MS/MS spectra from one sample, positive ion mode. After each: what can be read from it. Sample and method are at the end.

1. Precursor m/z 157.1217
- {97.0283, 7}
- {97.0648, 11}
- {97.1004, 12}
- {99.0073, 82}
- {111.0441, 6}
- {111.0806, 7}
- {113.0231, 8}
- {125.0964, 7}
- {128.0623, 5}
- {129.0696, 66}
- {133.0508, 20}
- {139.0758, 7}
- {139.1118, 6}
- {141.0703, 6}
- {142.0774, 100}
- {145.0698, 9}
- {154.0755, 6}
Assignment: C9H17O2+; most likely C9H16O2 as [M+H]+. No structure assigned. RT 8.9 min.

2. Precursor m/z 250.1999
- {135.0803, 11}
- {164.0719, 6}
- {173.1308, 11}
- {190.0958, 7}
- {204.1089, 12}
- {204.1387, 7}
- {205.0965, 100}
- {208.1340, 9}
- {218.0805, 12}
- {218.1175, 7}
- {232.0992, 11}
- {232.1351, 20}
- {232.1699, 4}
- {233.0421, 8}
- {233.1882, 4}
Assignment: Ion formula probably C12H28NO4+. Another ion of the same compound would help confirm this. RT 9.0 min.

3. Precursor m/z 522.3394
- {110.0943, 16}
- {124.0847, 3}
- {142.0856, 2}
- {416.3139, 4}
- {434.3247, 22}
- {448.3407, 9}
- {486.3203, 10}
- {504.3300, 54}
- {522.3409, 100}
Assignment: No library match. No confident formula. Mass differences fit H2O to 504.3300, 2 H2O to 486.3203, C2H2O3 to 448.3407. RT 9.0 min.

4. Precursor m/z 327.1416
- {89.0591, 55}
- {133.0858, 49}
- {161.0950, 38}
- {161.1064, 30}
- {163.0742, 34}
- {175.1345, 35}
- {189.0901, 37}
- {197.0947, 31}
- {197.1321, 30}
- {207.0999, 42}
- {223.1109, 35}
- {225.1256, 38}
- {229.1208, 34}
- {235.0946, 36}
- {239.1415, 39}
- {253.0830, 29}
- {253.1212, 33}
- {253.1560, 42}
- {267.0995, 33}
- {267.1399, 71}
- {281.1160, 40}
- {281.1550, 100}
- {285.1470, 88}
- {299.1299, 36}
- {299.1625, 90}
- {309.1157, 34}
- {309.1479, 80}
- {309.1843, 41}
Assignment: The ion is C16H23O7+. This scan alone may not settle the call. RT 9.1 min.

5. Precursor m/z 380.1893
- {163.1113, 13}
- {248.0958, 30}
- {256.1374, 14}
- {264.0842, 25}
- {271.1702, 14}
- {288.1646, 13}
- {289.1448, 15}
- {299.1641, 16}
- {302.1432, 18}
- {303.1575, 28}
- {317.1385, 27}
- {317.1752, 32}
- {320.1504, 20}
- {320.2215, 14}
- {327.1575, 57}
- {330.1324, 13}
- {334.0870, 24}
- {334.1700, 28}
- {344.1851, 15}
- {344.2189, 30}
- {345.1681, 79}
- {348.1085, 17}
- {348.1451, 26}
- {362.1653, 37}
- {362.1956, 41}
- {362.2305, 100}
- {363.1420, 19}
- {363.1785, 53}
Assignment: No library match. No confident formula. Mass differences fit C6H6 to 302.1432. By mass alone: 163.1113 C11H15O+. RT 9.1 min.

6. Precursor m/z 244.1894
- {56.0491, 11} [C3H6N+ (C10H20O3 lost)]
- {59.0487, 20} [C3H7O+ (C10H19NO2 lost)]
- {83.0487, 6} [C5H7O+ (C8H19NO2 lost)]
- {98.0596, 6} [C5H8NO+ (C8H18O2 lost)]
- {116.0701, 10} [C5H10NO2+ (C8H16O lost)]
- {128.1065, 24} [C7H14NO+ (C6H12O2 lost)]
- {140.1065, 16} [C8H14NO+ (C5H12O2 lost)]
- {146.1171, 81} [C7H16NO2+ (C6H10O lost)]
- {154.1224, 3} [C9H16NO+ (C4H10O2 lost)]
- {156.1379, 4} [C9H18NO+ (C4H8O2 lost)]
- {170.1171, 6} [C9H16NO2+ (C4H10O lost)]
- {171.0799, 5}
- {217.0853, 4}
- {244.1897, 100} [C13H26NO3+ precursor]
Assignment: Tentatively CC(C)(O)CON1C(C)(C)CC(=O)CC1(C)C (C13H25NO3, [M+H]+). (p = 0.63). RT 9.3 min.
Possible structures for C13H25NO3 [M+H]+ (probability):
63% CC(C)(O)CON1C(C)(C)CC(=O)CC1(C)C
7% CC(C)(O)CON1CCC(=O)C(C)(C)C1(C)C
30% none of these

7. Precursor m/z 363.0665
- {229.1575, 2}
- {245.1167, 3}
- {247.0582, 2}
- {257.1523, 2}
- {259.1318, 2}
- {267.1374, 2}
- {271.1314, 2}
- {271.1688, 2}
- {285.1123, 2}
- {285.1463, 3}
- {287.1271, 7}
- {289.1412, 2}
- {291.0831, 14} [C13H16NaO6+ (C2O3 lost)]
- {299.1635, 4}
- {303.1245, 2}
- {303.1589, 3}
- {305.0625, 37} [C13H14NaO7+ (C2H2O2 lost)]
- {305.0980, 3}
- {317.1384, 3}
- {317.1743, 5}
- {318.2046, 2}
- {327.1587, 4}
- {331.1176, 2}
- {345.1333, 3}
- {345.1699, 9}
- {345.2067, 2}
- {346.1998, 2}
- {363.0684, 100} [C15H16NaO9+ precursor]
Assignment: C15H16NaO9+; most likely C15H16O9 as [M+Na]+. No structure assigned. Class: Benzene and substituted derivatives. Another ion of the same compound would help confirm this. (p = 0.86). RT 9.3 min.

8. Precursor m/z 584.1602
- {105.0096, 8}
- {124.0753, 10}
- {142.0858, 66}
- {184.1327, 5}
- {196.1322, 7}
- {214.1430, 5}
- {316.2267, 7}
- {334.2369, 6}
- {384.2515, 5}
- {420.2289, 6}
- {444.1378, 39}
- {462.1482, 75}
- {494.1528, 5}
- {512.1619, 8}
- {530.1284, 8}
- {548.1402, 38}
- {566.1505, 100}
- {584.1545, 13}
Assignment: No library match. No confident formula. Mass differences fit H2O to 566.1505, 2 H2O to 548.1402. By mass alone: 142.0858 C7H12NO2+, 124.0753 C7H10NO+. RT 9.4 min.

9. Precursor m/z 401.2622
- {114.0910, 33} [C6H12NO+]
- {146.1172, 6} [C7H16NO2+]
- {241.1906, 5} [C13H25N2O2+ (C7H12O4 lost)]
- {242.1745, 100} [C13H24NO3+ (C7H13NO3 lost)]
- {259.2010, 11} [C13H27N2O3+ (C7H10O3 lost)]
- {369.2375, 7} [C19H33N2O5+ (CH4O lost)]
Assignment: [M+H]+ of C20H36N2O6; a weak lead is COC(=O)CCCCCNC(=O)CCCCC(=O)NCCCCCC(=O)OC or something close to it. Class: Fatty Acyls. (p = 0.52). RT 9.5 min.

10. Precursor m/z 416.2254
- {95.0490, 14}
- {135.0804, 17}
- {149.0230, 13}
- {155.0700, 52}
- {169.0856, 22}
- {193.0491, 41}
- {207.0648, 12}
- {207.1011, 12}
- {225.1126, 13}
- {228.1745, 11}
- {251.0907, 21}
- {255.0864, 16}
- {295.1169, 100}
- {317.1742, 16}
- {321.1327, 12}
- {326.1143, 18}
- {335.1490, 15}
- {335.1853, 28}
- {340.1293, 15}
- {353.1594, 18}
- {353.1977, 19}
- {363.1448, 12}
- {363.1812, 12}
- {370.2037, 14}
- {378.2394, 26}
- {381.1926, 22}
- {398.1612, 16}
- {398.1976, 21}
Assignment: C20H34NO8+; most likely C20H30O8 as [M+NH4]+. No structure assigned. RT 9.5 min.

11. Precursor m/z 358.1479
- {103.0386, 4} [C4H7O3+]
- {117.0545, 4} [C5H9O3+]
- {149.0231, 37} [C8H5O3+]
- {151.0519, 4}
- {186.1270, 12} [C13H16N+ (C3H8O8 lost)]
- {193.0492, 15} [C10H9O4+ (C6H15NO4 lost)]
- {207.0294, 8}
- {221.0440, 48}
- {251.0554, 7}
- {257.0563, 8}
- {265.0702, 10} [C13H13O6+ (C3H11NO2 lost)]
- {269.0652, 100} [C12H13O7+ (C4H11NO lost)]
- {283.0825, 6}
- {295.1537, 8}
- {298.1489, 4}
- {312.1643, 7}
- {323.1476, 6}
- {340.1224, 7}
- {340.1587, 12}
- {340.1946, 9}
Assignment: Ion formula probably C16H24NO8+. Another ion of the same compound would help confirm this. (p = 0.86). RT 9.5 min.

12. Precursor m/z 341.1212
- {59.0488, 27} [C3H7O+]
- {93.0105, 5}
- {95.0075, 5}
- {137.0356, 7}
- {149.0229, 64} [C8H5O3+ (C8H16O5 lost)]
- {193.0490, 12} [C10H9O4+ (C6H12O4 lost)]
- {207.0281, 100} [C10H7O5+ (C6H14O3 lost)]
- {221.0439, 26} [C11H9O5+ (C5H12O3 lost)]
- {265.0700, 87} [C13H13O6+ (C3H8O2 lost)]
- {267.1381, 4}
- {269.0651, 27} [C12H13O7+ (C4H8O lost)]
- {322.2509, 4}
- {323.1635, 4}
Assignment: C16H21O8+; most likely C16H20O8 as [M+H]+. No structure assigned. (p = 0.84). RT 9.5 min.

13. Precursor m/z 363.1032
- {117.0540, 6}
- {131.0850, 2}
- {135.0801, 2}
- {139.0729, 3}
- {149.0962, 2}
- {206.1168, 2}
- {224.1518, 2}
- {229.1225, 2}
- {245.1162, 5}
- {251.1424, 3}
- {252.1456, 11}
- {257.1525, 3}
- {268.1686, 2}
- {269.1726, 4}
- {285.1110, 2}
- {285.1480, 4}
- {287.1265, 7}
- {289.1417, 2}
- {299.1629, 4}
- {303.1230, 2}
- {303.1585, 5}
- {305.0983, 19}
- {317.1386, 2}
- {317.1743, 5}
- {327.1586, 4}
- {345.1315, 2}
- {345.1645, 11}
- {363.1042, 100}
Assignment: The ion is C16H20NaO8+. Another ion of the same compound would help confirm this. RT 9.5 min.

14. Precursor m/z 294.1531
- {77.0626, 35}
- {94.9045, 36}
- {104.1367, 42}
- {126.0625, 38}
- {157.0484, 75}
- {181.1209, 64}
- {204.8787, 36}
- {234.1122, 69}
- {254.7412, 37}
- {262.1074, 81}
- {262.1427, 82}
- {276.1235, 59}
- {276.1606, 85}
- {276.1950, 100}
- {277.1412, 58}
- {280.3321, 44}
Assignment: Ion formula probably C12H24NO7+. This scan alone may not settle the call. RT 9.6 min.

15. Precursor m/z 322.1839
- {157.0490, 100} [C7H9O4+ (C7H19NO3 lost)]
- {203.0912, 19} [C9H15O5+ (C5H13NO2 lost)]
- {304.1560, 7}
Assignment: C14H28NO7+; most likely C14H24O7 as [M+NH4]+. No structure assigned. This scan alone may not settle the call. (p = 0.89). RT 9.7 min.

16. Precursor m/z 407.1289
- {143.1174, 5}
- {277.0674, 4} [C12H14NaO6+ (C6H10O3 lost)]
- {335.1090, 100} [C15H20NaO7+ (C3H4O2 lost)]
- {349.1245, 11} [C16H22NaO7+ (C2H2O2 lost)]
- {407.1289, 86} [C18H24NaO9+ precursor]
Assignment: C18H24NaO9+; most likely C18H24O9 as [M+Na]+. No structure assigned. (p = 0.74). RT 9.7 min.

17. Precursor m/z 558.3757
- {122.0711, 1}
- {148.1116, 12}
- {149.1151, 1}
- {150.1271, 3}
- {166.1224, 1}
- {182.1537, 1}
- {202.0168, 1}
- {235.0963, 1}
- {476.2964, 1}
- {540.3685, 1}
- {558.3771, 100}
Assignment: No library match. No confident formula. By mass alone: 166.1224 C10H16NO+, 150.1271 C10H16N+, 148.1116 C10H14N+, 122.0711 C6H8N3+. RT 9.7 min.

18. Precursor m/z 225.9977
- {179.9930, 48} [C8H6NS2+ (CH2O2 lost)]
- {198.0036, 6} [C8H8NOS2+ (CO lost)]
- {207.9878, 100} [C9H6NOS2+ (H2O lost)]
- {225.9983, 76} [C9H8NO2S2+ precursor]
Assignment: [M+H]+ of C9H7NO2S2, probably 2-(1,3-benzothiazol-2-ylsulfanyl)acetic acid, O=C(O)CSc1nc2ccccc2s1. Class: Benzothiazoles. (p = 0.79). RT 9.8 min.
Possible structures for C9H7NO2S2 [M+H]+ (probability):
79% 2-(1,3-benzothiazol-2-ylsulfanyl)acetic acid, O=C(O)CSc1nc2ccccc2s1
21% none of these

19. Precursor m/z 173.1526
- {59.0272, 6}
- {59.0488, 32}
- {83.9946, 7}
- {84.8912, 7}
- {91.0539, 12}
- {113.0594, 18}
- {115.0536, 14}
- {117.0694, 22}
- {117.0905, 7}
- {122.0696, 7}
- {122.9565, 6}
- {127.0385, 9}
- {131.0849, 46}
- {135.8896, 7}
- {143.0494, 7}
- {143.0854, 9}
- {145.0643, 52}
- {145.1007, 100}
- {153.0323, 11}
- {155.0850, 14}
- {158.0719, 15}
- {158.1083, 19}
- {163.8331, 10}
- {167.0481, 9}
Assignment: The ion is C10H21O2+. RT 9.9 min.

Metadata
Source given for the study: environmental samples
Instrument: LTQ Orbitrap Elite
This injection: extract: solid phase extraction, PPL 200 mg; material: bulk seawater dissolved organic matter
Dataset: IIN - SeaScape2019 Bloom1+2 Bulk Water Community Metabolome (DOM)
